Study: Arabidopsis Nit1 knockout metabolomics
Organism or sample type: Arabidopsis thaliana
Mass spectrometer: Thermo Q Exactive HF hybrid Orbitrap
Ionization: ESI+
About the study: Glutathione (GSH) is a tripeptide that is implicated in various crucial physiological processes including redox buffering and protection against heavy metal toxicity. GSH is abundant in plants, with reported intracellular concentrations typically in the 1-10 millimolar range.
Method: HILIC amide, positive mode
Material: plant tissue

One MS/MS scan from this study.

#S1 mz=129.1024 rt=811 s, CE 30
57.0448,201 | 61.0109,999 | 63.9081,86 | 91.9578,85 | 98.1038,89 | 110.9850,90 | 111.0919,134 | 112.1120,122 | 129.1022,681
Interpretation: Ion formula C6H13N2O+; adduct and structure open. A better scan would help confirm this. Some main peaks are unassigned, so the spectrum may be mixed. The spectrum may be mixed.
